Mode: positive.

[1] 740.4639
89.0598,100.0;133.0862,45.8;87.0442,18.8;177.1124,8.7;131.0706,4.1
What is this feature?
Likely HO-PEG16-OH, OCCOCCOCCOCCOCCOCCOCCOCCOCCOCCOCCOCCOCCOCCOCCOCCO (C32H66O17, [M+NH4]+). Class: Organooxygen compounds. Retention 2.9 min.
Possible structures for C32H66O17 [M+NH4]+ (probability): HO-PEG16-OH, OCCOCCOCCOCCOCCOCCOCCOCCOCCOCCOCCOCCOCCOCCOCCOCCO, p=0.84; not listed, p=0.16
Peak assignments: 177.1124 = C8H17O4+ (piece *CCOCCOCCOCCO); 133.0862 = C6H13O3+ (piece *CCOCCOCCO); 131.0706 = C6H11O3+; 89.0598 = C4H9O2+ (piece *CCOCCO); 87.0442 = C4H7O2+

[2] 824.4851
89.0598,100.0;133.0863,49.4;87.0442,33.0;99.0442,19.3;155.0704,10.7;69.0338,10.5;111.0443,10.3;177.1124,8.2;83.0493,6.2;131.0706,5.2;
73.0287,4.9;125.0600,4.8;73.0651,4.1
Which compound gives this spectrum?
Ion formula probably C36H74NO19+. Retention 3.0 min.
Possible structures for C36H70O19 [M+NH4]+ (probability): OCCOCCOCCOCCOCCOCCOCCOCCOC1COC2C(OCCOCCOCCOCCOCCOCCOCCO)COC12 (in silico), p=0.09; OCCOCCOCCOCCOCCOCCOCCOCCOCCOC1COC2C(OCCOCCOCCOCCOCCOCCO)COC12 (in silico), p=0.03; not listed, p=0.88
Peak assignments: 177.1124 = C8H17O4+; 155.0704 = C8H11O3+; 133.0863 = C6H13O3+; 131.0706 = C6H11O3+; 125.0600 = C7H9O2+; 111.0443 = C6H7O2+; 99.0442 = C5H7O2+; 89.0598 = C4H9O2+; 87.0442 = C4H7O2+; 83.0493 = C5H7O+; 73.0651 = C4H9O+; 73.0287 = C3H5O2+; 69.0338 = C4H5O+

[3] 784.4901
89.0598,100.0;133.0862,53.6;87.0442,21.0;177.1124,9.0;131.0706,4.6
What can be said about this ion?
Likely HO-PEG17-OH, OCCOCCOCCOCCOCCOCCOCCOCCOCCOCCOCCOCCOCCOCCOCCOCCOCCO (C34H70O18, [M+NH4]+). Class: Organooxygen compounds. Retention 3.0 min.
Possible structures for C34H70O18 [M+NH4]+ (probability): HO-PEG17-OH, OCCOCCOCCOCCOCCOCCOCCOCCOCCOCCOCCOCCOCCOCCOCCOCCOCCO, p=0.87; not listed, p=0.13
Peak assignments: 177.1124 = C8H17O4+ (piece *CCOCCOCCOCCO); 133.0862 = C6H13O3+ (piece *CCOCCOCCO); 131.0706 = C6H11O3+; 89.0598 = C4H9O2+ (piece *CCOCCO); 87.0442 = C4H7O2+

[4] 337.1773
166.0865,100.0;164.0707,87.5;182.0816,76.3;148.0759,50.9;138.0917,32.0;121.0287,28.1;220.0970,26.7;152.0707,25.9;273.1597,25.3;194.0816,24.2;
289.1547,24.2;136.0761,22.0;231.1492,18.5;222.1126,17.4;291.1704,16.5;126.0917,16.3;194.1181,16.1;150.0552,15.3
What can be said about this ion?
Ion C17H25N2O5+, likely [M+H]+ of C17H24N2O5; structure open. Retention 3.0 min.
Peak assignments: 291.1704 = C16H23N2O3+ (CH2O2 lost); 289.1547 = C16H21N2O3+ (CH4O2 lost); 273.1597 = C16H21N2O2+ (CH2O2 + H2O lost); 231.1492 = C14H19N2O+; 222.1126 = C12H16NO3+; 220.0970 = C12H14NO3+; 194.1181 = C11H16NO2+; 194.0816 = C10H12NO3+; 182.0816 = C9H12NO3+; 166.0865 = C9H12NO2+; 164.0707 = C9H10NO2+; 152.0707 = C8H10NO2+; 150.0552 = C8H8NO2+; 148.0759 = C9H10NO+; 138.0917 = C8H12NO+; 136.0761 = C8H10NO+; 126.0917 = C7H12NO+; 121.0287 = C7H5O2+

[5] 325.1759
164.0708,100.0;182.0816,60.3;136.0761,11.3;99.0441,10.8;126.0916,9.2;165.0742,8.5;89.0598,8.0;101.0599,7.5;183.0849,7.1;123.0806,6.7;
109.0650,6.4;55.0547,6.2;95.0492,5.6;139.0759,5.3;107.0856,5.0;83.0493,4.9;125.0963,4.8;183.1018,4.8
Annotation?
Ion formula probably C16H25N2O5+. This spectrum alone may not be enough to confirm it. Retention 3.0 min.
Peak assignments: 183.1018 = C10H15O3+; 182.0816 = C9H12NO3+; 164.0708 = C9H10NO2+; 139.0759 = C8H11O2+; 136.0761 = C8H10NO+; 126.0916 = C7H12NO+; 125.0963 = C8H13O+; 123.0806 = C8H11O+; 109.0650 = C7H9O+; 107.0856 = C8H11+; 101.0599 = C5H9O2+; 99.0441 = C5H7O2+; 95.0492 = C6H7O+; 89.0598 = C4H9O2+; 83.0493 = C5H7O+; 55.0547 = C4H7+

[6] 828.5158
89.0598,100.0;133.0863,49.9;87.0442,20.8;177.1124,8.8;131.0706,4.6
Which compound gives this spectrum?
Likely OCCOCCOCCOCCOCCOCCOCCOCCOCCOCCOCCOCCOCCOCCOCCOCCOCCOCCO (C36H74O19, [M+NH4]+). Class: Organooxygen compounds. Retention 3.0 min.
Possible structures for C36H74O19 [M+NH4]+ (probability): OCCOCCOCCOCCOCCOCCOCCOCCOCCOCCOCCOCCOCCOCCOCCOCCOCCOCCO, p=0.70; not listed, p=0.30
Peak assignments: 177.1124 = C8H17O4+ (piece *CCOCCOCCOCCO); 133.0863 = C6H13O3+ (piece *CCOCCOCCO); 131.0706 = C6H11O3+; 89.0598 = C4H9O2+ (piece *CCOCCO); 87.0442 = C4H7O2+

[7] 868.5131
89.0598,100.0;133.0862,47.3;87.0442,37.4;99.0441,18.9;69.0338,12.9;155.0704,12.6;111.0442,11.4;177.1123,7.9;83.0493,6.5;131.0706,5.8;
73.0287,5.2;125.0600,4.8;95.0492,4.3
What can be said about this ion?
Small ions: 155.0704 C8H11O3+, 133.0862 C6H13O3+, 131.0706 C6H11O3+, 111.0442 C6H7O2+, 99.0441 C5H7O2+, 89.0598 C4H9O2+, 87.0442 C4H7O2+, 83.0493 C5H7O+, 73.0287 C3H5O2+, 69.0338 C4H5O+. No confident formula. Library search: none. Retention 3.0 min.

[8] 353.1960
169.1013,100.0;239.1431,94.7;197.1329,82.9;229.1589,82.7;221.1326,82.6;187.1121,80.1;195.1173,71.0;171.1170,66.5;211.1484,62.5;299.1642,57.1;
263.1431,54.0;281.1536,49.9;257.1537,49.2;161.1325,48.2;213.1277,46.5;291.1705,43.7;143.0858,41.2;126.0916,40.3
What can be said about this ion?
Probably not a sample metabolite as such: calcium adduct ion, CaC13H33N2O6+. Retention 3.0 min.

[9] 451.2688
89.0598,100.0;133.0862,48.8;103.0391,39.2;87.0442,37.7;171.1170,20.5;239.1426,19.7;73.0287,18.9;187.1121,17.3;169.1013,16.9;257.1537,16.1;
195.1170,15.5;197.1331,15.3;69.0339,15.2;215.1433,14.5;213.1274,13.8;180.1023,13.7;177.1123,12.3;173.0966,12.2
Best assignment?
Ion C25H39O7+, likely [M+H]+ of C25H38O7; structure open. This scan alone may not settle the call. Retention 3.1 min.
Possible structures for C25H38O7 [M+H]+ (probability): CCC(C)(C)C(=O)OC1CC(C)=CC2=CC(OO)C(C)C(CCC3CC(O)CC(=O)O3)C21, p=0.15; CCC(C)(C)C(=O)OC1CC(C)(OO)C=C2C=CC(C)C(CCC3CC(O)CC(=O)O3)C21, p=0.12; not listed, p=0.73
Peak assignments: 257.1537 = C17H21O2+; 239.1426 = C17H19O+; 215.1433 = C15H19O+; 213.1274 = C15H17O+; 197.1331 = C15H17+; 195.1170 = C15H15+; 187.1121 = C13H15O+; 173.0966 = C12H13O+; 171.1170 = C13H15+; 169.1013 = C13H13+; 103.0391 = C4H7O3+; 87.0442 = C4H7O2+; 73.0287 = C3H5O2+; 69.0339 = C4H5O+

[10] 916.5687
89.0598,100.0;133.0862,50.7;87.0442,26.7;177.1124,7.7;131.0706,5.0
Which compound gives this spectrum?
Likely OCCOCCOCCOCCOCCOCCOCCOCCOCCOCCOCCOCCOCCOCCOCCOCCOCCOCCOCCOCCO (C40H82O21, [M+NH4]+). Class: Organooxygen compounds. Retention 3.1 min.
Possible structures for C40H82O21 [M+NH4]+ (probability): OCCOCCOCCOCCOCCOCCOCCOCCOCCOCCOCCOCCOCCOCCOCCOCCOCCOCCOCCOCCO, p=0.77; not listed, p=0.23
Peak assignments: 177.1124 = C8H17O4+ (piece *CCOCCOCCOCCO); 133.0862 = C6H13O3+ (piece *CCOCCOCCO); 131.0706 = C6H11O3+; 89.0598 = C4H9O2+ (piece *CCOCCO); 87.0442 = C4H7O2+

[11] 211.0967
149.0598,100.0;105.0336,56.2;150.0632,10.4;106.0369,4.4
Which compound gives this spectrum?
Tentatively 2-(2-Hydroxyethoxy)ethyl benzoate, O=C(OCCOCCO)c1ccccc1 or a related isomer (C11H14O4, [M+H]+). Class: Benzene and substituted derivatives. Retention 3.2 min.
Possible structures for C11H14O4 [M+H]+ (probability): 2-(2-Hydroxyethoxy)ethyl benzoate, O=C(OCCOCCO)c1ccccc1, p=0.44; not listed, p=0.56
Peak assignments: 149.0598 = C9H9O2+ (C2H6O2 lost); 105.0336 = C7H5O+

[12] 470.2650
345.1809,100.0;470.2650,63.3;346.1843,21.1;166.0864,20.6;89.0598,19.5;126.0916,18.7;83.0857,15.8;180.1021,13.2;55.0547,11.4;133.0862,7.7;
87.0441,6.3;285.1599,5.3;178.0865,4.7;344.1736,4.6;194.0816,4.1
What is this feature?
Ion formula probably C26H36N3O5+. May be an in-source fragment. Retention 3.3 min.
Peak assignments: 470.2650 = precursor; 345.1809 = C19H25N2O4+; 285.1599 = C17H21N2O2+; 194.0816 = C10H12NO3+; 180.1021 = C10H14NO2+; 178.0865 = C10H12NO2+; 166.0864 = C9H12NO2+; 126.0916 = C7H12NO+; 87.0441 = C4H7O2+; 83.0857 = C6H11+; 55.0547 = C4H7+

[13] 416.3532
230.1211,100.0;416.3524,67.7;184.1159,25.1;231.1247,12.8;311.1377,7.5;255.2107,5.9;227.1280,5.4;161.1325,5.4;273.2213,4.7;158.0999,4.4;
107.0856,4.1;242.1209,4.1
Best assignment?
Ion formula probably C27H46NO2+. Much of the strong signal is not assigned to this ion. Retention 4.1 min.

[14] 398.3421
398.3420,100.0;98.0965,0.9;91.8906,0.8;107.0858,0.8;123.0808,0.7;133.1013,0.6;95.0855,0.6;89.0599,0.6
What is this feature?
Tentatively Solanidine, CC1CCC2C(C)C3C(CC4C5CC=C6CC(O)CCC6(C)C5CCC43C)N2C1 (C27H43NO, [M+H]+). Class: Steroids and steroid derivatives. Retention 4.1 min.
Possible structures (probability): Solanidine, CC1CCC2C(C)C3C(CC4C5CC=C6CC(O)CCC6(C)C5CCC43C)N2C1 as [M+H]+, p=0.53; CC(CCCC(C)(C)N)C1CCC2C3C=CC4=CC(=O)CCC4(C)C3CCC12C as [M+H]+, p=0.09; Teinemine, CC1CCC(C(C)C2C(O)CC3C4CC=C5CC(O)CCC5(C)C4CCC32C)NC1 as [M+H-H2O]+, p=0.03; not listed, p=0.35
Peak assignments: 398.3420 = precursor; 133.1013 = C10H13+; 123.0808 = C8H11O+; 107.0858 = C8H11+; 98.0965 = C6H12N+; 95.0855 = C7H11+

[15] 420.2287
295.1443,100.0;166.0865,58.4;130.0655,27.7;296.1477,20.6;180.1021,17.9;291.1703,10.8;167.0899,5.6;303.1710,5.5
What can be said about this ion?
Ion formula probably C25H30N3O3+. Retention 4.2 min.
Peak assignments: 303.1710 = C17H23N2O3+; 295.1443 = C18H19N2O2+; 291.1703 = C16H23N2O3+; 180.1021 = C10H14NO2+; 166.0865 = C9H12NO2+; 130.0655 = C9H8N+

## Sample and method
Organism: Homo sapiens
Acquired on: Q Exactive
Study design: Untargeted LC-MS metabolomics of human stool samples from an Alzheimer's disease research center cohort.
Material: stool
Study: U19 Stanford ADRC Samples
